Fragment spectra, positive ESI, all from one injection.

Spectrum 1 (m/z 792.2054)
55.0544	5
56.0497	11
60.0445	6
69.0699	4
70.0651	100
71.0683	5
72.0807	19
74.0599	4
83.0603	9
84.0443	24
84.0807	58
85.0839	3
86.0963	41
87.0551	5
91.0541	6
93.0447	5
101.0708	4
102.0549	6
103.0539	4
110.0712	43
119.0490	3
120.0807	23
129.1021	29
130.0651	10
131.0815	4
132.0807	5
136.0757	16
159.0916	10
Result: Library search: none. No formula scored well. Small ions: 159.0916 C10H11N2+, 136.0757 C8H10NO+, 130.0651 C9H8N+, 110.0712 C5H8N3+, 102.0549 C4H8NO2+, 93.0447 C5H5N2+, 91.0541 C7H7+, 86.0963 C5H12N+, 84.0807 C5H10N+, 84.0443 C4H6NO+, 83.0603 C4H7N2+, 72.0807 C4H10N+, 70.0651 C4H8N+, 60.0445 C2H6NO+, 56.0497 C3H6N+, 55.0544 C4H7+. Commonly read as 136.0757 (tyrosine immonium), 110.0712 (histidine immonium), 86.0963 (leucine or isoleucine immonium), though other structures fit. RT 4.9 min.

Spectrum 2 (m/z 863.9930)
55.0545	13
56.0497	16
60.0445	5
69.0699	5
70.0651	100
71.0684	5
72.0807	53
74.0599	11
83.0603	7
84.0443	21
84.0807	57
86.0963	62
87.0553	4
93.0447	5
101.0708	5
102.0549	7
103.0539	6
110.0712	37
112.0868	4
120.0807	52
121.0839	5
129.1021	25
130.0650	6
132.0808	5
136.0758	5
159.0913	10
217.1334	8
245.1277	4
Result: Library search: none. No formula scored well. Small ions: 159.0913 C10H11N2+, 130.0650 C9H8N+, 110.0712 C5H8N3+, 103.0539 C8H7+, 102.0549 C4H8NO2+, 86.0963 C5H12N+, 84.0807 C5H10N+, 84.0443 C4H6NO+, 83.0603 C4H7N2+, 74.0599 C3H8NO+, 72.0807 C4H10N+, 70.0651 C4H8N+, 69.0699 C5H9+, 56.0497 C3H6N+, 55.0545 C4H7+. Commonly read as 110.0712 (histidine immonium), 86.0963 (leucine or isoleucine immonium), 84.0807 (lysine or pipecolate immonium), though other structures fit. RT 5.0 min.

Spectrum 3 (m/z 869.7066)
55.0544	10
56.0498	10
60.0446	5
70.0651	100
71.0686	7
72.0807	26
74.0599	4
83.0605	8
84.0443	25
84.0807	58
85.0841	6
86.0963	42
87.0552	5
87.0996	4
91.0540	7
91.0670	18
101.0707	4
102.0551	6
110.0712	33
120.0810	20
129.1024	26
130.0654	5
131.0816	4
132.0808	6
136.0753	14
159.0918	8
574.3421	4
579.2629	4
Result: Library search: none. No formula scored well. Small ions: 159.0918 C10H11N2+, 136.0753 C8H10NO+, 132.0808 C9H10N+, 130.0654 C9H8N+, 110.0712 C5H8N3+, 102.0551 C4H8NO2+, 91.0540 C7H7+, 86.0963 C5H12N+, 84.0807 C5H10N+, 84.0443 C4H6NO+, 83.0605 C4H7N2+, 72.0807 C4H10N+, 70.0651 C4H8N+, 60.0446 C2H6NO+, 56.0498 C3H6N+, 55.0544 C4H7+. Commonly read as 110.0712 (histidine immonium), 86.0963 (leucine or isoleucine immonium), 84.0807 (lysine or pipecolate immonium), though other structures fit. RT 4.9 min.

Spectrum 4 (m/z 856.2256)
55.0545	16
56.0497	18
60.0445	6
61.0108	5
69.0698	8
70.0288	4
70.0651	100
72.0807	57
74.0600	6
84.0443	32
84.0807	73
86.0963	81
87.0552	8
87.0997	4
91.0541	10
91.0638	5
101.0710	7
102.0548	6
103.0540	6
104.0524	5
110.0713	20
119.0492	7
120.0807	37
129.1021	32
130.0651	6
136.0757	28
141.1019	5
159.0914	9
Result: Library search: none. No formula scored well. Small ions: 159.0914 C10H11N2+, 136.0757 C8H10NO+, 130.0651 C9H8N+, 110.0713 C5H8N3+, 103.0540 C8H7+, 102.0548 C4H8NO2+, 101.0710 C4H9N2O+, 91.0541 C7H7+, 87.0552 C3H7N2O+, 86.0963 C5H12N+, 84.0807 C5H10N+, 84.0443 C4H6NO+, 74.0600 C3H8NO+, 72.0807 C4H10N+, 70.0651 C4H8N+, 69.0698 C5H9+, 60.0445 C2H6NO+, 56.0497 C3H6N+, 55.0545 C4H7+. Commonly read as 136.0757 (tyrosine immonium), 110.0713 (histidine immonium), 86.0963 (leucine or isoleucine immonium), though other structures fit. RT 4.9 min.

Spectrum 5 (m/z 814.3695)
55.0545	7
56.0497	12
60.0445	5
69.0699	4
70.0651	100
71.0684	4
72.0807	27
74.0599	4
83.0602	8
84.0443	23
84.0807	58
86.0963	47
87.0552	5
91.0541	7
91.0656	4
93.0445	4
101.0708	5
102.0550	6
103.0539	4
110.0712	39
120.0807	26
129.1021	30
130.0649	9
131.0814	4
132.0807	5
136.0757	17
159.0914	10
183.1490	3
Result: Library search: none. No formula scored well. Small ions: 159.0914 C10H11N2+, 136.0757 C8H10NO+, 132.0807 C9H10N+, 130.0649 C9H8N+, 110.0712 C5H8N3+, 102.0550 C4H8NO2+, 101.0708 C4H9N2O+, 91.0541 C7H7+, 86.0963 C5H12N+, 84.0807 C5H10N+, 84.0443 C4H6NO+, 83.0602 C4H7N2+, 72.0807 C4H10N+, 70.0651 C4H8N+, 60.0445 C2H6NO+, 56.0497 C3H6N+, 55.0545 C4H7+. Commonly read as 136.0757 (tyrosine immonium), 110.0712 (histidine immonium), 84.0807 (lysine or pipecolate immonium), though other structures fit. RT 5.0 min.

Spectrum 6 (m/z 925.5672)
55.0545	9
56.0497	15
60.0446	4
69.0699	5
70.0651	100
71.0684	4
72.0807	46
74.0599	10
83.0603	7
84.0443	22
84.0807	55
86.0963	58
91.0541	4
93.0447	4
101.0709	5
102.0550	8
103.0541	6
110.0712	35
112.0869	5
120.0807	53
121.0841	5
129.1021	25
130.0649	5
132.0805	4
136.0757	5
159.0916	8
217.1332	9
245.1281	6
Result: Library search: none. No formula scored well. Small ions: 159.0916 C10H11N2+, 110.0712 C5H8N3+, 103.0541 C8H7+, 102.0550 C4H8NO2+, 86.0963 C5H12N+, 84.0807 C5H10N+, 84.0443 C4H6NO+, 83.0603 C4H7N2+, 74.0599 C3H8NO+, 72.0807 C4H10N+, 70.0651 C4H8N+, 56.0497 C3H6N+, 55.0545 C4H7+. Commonly read as 110.0712 (histidine immonium), 86.0963 (leucine or isoleucine immonium), 84.0807 (lysine or pipecolate immonium), though other structures fit. RT 4.9 min.

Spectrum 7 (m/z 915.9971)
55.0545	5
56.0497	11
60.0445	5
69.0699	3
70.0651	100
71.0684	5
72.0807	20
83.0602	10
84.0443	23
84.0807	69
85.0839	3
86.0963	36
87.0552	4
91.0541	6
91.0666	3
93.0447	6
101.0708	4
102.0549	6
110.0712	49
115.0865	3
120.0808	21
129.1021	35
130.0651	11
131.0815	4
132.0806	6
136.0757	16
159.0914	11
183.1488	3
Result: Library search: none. No formula scored well. Small ions: 159.0914 C10H11N2+, 136.0757 C8H10NO+, 132.0806 C9H10N+, 130.0651 C9H8N+, 110.0712 C5H8N3+, 102.0549 C4H8NO2+, 93.0447 C5H5N2+, 91.0541 C7H7+, 86.0963 C5H12N+, 84.0807 C5H10N+, 84.0443 C4H6NO+, 83.0602 C4H7N2+, 72.0807 C4H10N+, 70.0651 C4H8N+, 60.0445 C2H6NO+, 56.0497 C3H6N+, 55.0545 C4H7+. Commonly read as 136.0757 (tyrosine immonium), 110.0712 (histidine immonium), 86.0963 (leucine or isoleucine immonium), though other structures fit. RT 4.9 min.

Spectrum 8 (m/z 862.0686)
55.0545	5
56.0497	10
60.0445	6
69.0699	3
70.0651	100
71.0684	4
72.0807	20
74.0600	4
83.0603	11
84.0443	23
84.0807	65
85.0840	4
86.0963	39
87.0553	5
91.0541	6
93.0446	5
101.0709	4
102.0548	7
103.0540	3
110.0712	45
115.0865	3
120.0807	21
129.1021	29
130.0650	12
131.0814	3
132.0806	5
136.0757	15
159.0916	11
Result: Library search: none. No formula scored well. Small ions: 159.0916 C10H11N2+, 136.0757 C8H10NO+, 130.0650 C9H8N+, 110.0712 C5H8N3+, 102.0548 C4H8NO2+, 93.0446 C5H5N2+, 91.0541 C7H7+, 86.0963 C5H12N+, 84.0807 C5H10N+, 84.0443 C4H6NO+, 83.0603 C4H7N2+, 72.0807 C4H10N+, 70.0651 C4H8N+, 60.0445 C2H6NO+, 56.0497 C3H6N+. Commonly read as 110.0712 (histidine immonium), 86.0963 (leucine or isoleucine immonium), 84.0807 (lysine or pipecolate immonium), though other structures fit. RT 4.9 min.

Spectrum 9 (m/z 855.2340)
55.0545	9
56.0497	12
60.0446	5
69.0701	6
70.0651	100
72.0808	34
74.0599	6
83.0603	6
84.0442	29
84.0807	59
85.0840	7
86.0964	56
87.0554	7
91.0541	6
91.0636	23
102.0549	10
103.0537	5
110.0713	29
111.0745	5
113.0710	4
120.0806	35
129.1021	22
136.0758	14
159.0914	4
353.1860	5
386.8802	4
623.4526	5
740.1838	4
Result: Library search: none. No formula scored well. Small ions: 136.0758 C8H10NO+, 110.0713 C5H8N3+, 102.0549 C4H8NO2+, 91.0541 C7H7+, 87.0554 C3H7N2O+, 86.0964 C5H12N+, 84.0807 C5H10N+, 84.0442 C4H6NO+, 83.0603 C4H7N2+, 74.0599 C3H8NO+, 72.0808 C4H10N+, 70.0651 C4H8N+, 69.0701 C5H9+, 56.0497 C3H6N+, 55.0545 C4H7+. Commonly read as 110.0713 (histidine immonium), 86.0964 (leucine or isoleucine immonium), 84.0807 (lysine or pipecolate immonium), though other structures fit. RT 4.9 min.

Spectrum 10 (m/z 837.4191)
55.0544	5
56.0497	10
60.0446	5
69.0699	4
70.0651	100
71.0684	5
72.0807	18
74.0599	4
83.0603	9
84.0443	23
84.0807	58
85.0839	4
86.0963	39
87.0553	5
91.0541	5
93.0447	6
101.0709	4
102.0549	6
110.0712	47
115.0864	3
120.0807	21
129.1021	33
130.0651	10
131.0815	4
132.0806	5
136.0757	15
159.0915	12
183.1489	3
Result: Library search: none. No formula scored well. Small ions: 159.0915 C10H11N2+, 136.0757 C8H10NO+, 132.0806 C9H10N+, 130.0651 C9H8N+, 110.0712 C5H8N3+, 102.0549 C4H8NO2+, 93.0447 C5H5N2+, 91.0541 C7H7+, 87.0553 C3H7N2O+, 86.0963 C5H12N+, 84.0807 C5H10N+, 84.0443 C4H6NO+, 83.0603 C4H7N2+, 72.0807 C4H10N+, 70.0651 C4H8N+, 60.0446 C2H6NO+, 56.0497 C3H6N+. Commonly read as 110.0712 (histidine immonium), 86.0963 (leucine or isoleucine immonium), 84.0807 (lysine or pipecolate immonium), though other structures fit. RT 4.9 min.

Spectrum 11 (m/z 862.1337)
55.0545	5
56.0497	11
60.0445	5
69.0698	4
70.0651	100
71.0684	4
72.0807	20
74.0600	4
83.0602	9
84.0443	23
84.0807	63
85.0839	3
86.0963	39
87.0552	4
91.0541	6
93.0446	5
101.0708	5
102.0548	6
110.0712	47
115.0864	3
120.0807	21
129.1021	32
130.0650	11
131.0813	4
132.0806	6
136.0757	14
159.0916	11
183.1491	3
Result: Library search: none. No formula scored well. Small ions: 159.0916 C10H11N2+, 136.0757 C8H10NO+, 132.0806 C9H10N+, 130.0650 C9H8N+, 110.0712 C5H8N3+, 102.0548 C4H8NO2+, 93.0446 C5H5N2+, 91.0541 C7H7+, 86.0963 C5H12N+, 84.0807 C5H10N+, 84.0443 C4H6NO+, 83.0602 C4H7N2+, 72.0807 C4H10N+, 70.0651 C4H8N+, 60.0445 C2H6NO+, 56.0497 C3H6N+. Commonly read as 110.0712 (histidine immonium), 86.0963 (leucine or isoleucine immonium), 84.0807 (lysine or pipecolate immonium), though other structures fit. RT 4.9 min.

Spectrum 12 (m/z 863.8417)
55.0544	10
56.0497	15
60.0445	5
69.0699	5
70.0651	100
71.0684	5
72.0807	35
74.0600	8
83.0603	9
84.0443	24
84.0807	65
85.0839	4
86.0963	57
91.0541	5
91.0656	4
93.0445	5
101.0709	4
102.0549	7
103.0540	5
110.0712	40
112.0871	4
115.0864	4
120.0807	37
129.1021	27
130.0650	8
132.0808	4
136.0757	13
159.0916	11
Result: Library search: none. No formula scored well. Small ions: 159.0916 C10H11N2+, 136.0757 C8H10NO+, 130.0650 C9H8N+, 110.0712 C5H8N3+, 102.0549 C4H8NO2+, 86.0963 C5H12N+, 84.0807 C5H10N+, 84.0443 C4H6NO+, 83.0603 C4H7N2+, 74.0600 C3H8NO+, 72.0807 C4H10N+, 70.0651 C4H8N+, 69.0699 C5H9+, 60.0445 C2H6NO+, 56.0497 C3H6N+, 55.0544 C4H7+. Commonly read as 110.0712 (histidine immonium), 86.0963 (leucine or isoleucine immonium), 84.0807 (lysine or pipecolate immonium), though other structures fit. RT 4.9 min.

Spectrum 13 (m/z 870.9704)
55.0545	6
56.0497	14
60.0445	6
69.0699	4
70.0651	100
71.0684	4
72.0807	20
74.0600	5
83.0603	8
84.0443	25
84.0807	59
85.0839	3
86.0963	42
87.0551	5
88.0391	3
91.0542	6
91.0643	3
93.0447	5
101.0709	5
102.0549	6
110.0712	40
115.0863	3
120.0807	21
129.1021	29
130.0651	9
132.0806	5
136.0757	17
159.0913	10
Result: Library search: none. No formula scored well. Small ions: 159.0913 C10H11N2+, 136.0757 C8H10NO+, 130.0651 C9H8N+, 110.0712 C5H8N3+, 102.0549 C4H8NO2+, 91.0542 C7H7+, 86.0963 C5H12N+, 84.0807 C5H10N+, 84.0443 C4H6NO+, 83.0603 C4H7N2+, 74.0600 C3H8NO+, 72.0807 C4H10N+, 70.0651 C4H8N+, 60.0445 C2H6NO+, 56.0497 C3H6N+, 55.0545 C4H7+. Commonly read as 136.0757 (tyrosine immonium), 110.0712 (histidine immonium), 86.0963 (leucine or isoleucine immonium), though other structures fit. RT 4.9 min.

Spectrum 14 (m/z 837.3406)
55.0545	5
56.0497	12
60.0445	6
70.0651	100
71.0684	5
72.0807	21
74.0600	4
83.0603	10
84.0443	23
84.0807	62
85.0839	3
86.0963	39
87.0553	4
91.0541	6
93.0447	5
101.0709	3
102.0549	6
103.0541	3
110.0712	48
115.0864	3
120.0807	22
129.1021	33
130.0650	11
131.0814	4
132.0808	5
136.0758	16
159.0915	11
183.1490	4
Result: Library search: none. No formula scored well. Small ions: 159.0915 C10H11N2+, 136.0758 C8H10NO+, 132.0808 C9H10N+, 130.0650 C9H8N+, 110.0712 C5H8N3+, 102.0549 C4H8NO2+, 93.0447 C5H5N2+, 91.0541 C7H7+, 86.0963 C5H12N+, 84.0807 C5H10N+, 84.0443 C4H6NO+, 83.0603 C4H7N2+, 72.0807 C4H10N+, 70.0651 C4H8N+, 60.0445 C2H6NO+, 56.0497 C3H6N+, 55.0545 C4H7+. Commonly read as 136.0758 (tyrosine immonium), 110.0712 (histidine immonium), 86.0963 (leucine or isoleucine immonium), though other structures fit. RT 4.9 min.

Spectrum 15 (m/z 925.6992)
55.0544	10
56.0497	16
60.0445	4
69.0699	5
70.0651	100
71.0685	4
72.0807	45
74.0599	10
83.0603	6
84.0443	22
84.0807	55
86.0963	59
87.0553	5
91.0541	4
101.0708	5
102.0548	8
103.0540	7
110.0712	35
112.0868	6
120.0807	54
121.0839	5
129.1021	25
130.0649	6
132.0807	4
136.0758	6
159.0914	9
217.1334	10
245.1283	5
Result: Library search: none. No formula scored well. Small ions: 159.0914 C10H11N2+, 136.0758 C8H10NO+, 130.0649 C9H8N+, 112.0868 C5H10N3+, 110.0712 C5H8N3+, 103.0540 C8H7+, 102.0548 C4H8NO2+, 101.0708 C4H9N2O+, 86.0963 C5H12N+, 84.0807 C5H10N+, 84.0443 C4H6NO+, 83.0603 C4H7N2+, 74.0599 C3H8NO+, 72.0807 C4H10N+, 70.0651 C4H8N+, 56.0497 C3H6N+, 55.0544 C4H7+. Commonly read as 110.0712 (histidine immonium), 86.0963 (leucine or isoleucine immonium), 84.0807 (lysine or pipecolate immonium), though other structures fit. RT 4.9 min.

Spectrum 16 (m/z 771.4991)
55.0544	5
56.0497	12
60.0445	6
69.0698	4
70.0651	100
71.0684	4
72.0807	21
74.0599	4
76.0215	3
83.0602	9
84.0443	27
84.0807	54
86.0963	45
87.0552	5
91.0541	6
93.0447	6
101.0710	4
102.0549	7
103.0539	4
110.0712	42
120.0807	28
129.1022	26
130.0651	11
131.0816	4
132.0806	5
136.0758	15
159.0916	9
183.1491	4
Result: Best ion formula, uncertain: C40H71N2O12+. This ion alone may not settle the call. Confidence 0.50. RT 4.9 min.
Peaks:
55.0544 C4H7+
56.0497 C3H6N+
60.0445 C2H6NO+
69.0698 C5H9+
70.0651 C4H8N+
72.0807 C4H10N+
74.0599 C3H8NO+
83.0602 C4H7N2+
84.0443 C4H6NO+
84.0807 C5H10N+
86.0963 C5H12N+
87.0552 C3H7N2O+
91.0541 C7H7+
93.0447 C5H5N2+
101.0710 C4H9N2O+
102.0549 C4H8NO2+
130.0651 C9H8N+
132.0806 C9H10N+
136.0758 C8H10NO+
159.0916 C10H11N2+
183.1491 C10H19N2O+

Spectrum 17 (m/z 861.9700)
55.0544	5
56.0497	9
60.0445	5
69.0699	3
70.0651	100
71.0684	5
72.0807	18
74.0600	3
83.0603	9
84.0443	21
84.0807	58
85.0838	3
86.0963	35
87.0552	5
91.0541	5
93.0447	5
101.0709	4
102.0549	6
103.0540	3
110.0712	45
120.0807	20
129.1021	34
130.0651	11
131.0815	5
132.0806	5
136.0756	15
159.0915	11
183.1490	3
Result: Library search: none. No formula scored well. Small ions: 159.0915 C10H11N2+, 136.0756 C8H10NO+, 132.0806 C9H10N+, 130.0651 C9H8N+, 110.0712 C5H8N3+, 102.0549 C4H8NO2+, 91.0541 C7H7+, 86.0963 C5H12N+, 84.0807 C5H10N+, 84.0443 C4H6NO+, 83.0603 C4H7N2+, 72.0807 C4H10N+, 70.0651 C4H8N+, 60.0445 C2H6NO+, 56.0497 C3H6N+, 55.0544 C4H7+. Commonly read as 110.0712 (histidine immonium), 86.0963 (leucine or isoleucine immonium), 84.0807 (lysine or pipecolate immonium), though other structures fit. RT 4.9 min.

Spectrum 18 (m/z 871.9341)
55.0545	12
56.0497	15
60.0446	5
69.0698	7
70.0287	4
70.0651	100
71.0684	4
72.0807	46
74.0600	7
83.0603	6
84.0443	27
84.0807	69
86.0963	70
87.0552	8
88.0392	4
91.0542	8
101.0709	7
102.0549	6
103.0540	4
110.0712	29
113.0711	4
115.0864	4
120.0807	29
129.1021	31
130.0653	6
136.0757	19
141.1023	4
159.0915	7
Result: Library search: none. No formula scored well. Small ions: 159.0915 C10H11N2+, 136.0757 C8H10NO+, 130.0653 C9H8N+, 110.0712 C5H8N3+, 102.0549 C4H8NO2+, 101.0709 C4H9N2O+, 91.0542 C7H7+, 87.0552 C3H7N2O+, 86.0963 C5H12N+, 84.0807 C5H10N+, 84.0443 C4H6NO+, 83.0603 C4H7N2+, 74.0600 C3H8NO+, 72.0807 C4H10N+, 70.0651 C4H8N+, 69.0698 C5H9+, 56.0497 C3H6N+, 55.0545 C4H7+. Commonly read as 136.0757 (tyrosine immonium), 110.0712 (histidine immonium), 86.0963 (leucine or isoleucine immonium), though other structures fit. RT 4.9 min.

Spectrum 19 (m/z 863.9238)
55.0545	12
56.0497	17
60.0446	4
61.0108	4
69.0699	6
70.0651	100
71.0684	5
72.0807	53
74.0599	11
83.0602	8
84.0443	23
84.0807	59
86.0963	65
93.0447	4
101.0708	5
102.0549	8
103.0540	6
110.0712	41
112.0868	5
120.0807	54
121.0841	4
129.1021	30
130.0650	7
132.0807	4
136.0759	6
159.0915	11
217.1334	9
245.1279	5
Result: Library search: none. No formula scored well. Small ions: 159.0915 C10H11N2+, 136.0759 C8H10NO+, 130.0650 C9H8N+, 110.0712 C5H8N3+, 103.0540 C8H7+, 102.0549 C4H8NO2+, 101.0708 C4H9N2O+, 86.0963 C5H12N+, 84.0807 C5H10N+, 84.0443 C4H6NO+, 83.0602 C4H7N2+, 74.0599 C3H8NO+, 72.0807 C4H10N+, 70.0651 C4H8N+, 69.0699 C5H9+, 56.0497 C3H6N+, 55.0545 C4H7+. Commonly read as 110.0712 (histidine immonium), 86.0963 (leucine or isoleucine immonium), 84.0807 (lysine or pipecolate immonium), though other structures fit. RT 5.0 min.

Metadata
Sample origin: Mus musculus
Mass spectrometer: Q Exactive
Sample metadata: material: liver; genotype: wild type; extract: 70% methanol
Title: BAAT knockout mouse metabolome
MassIVE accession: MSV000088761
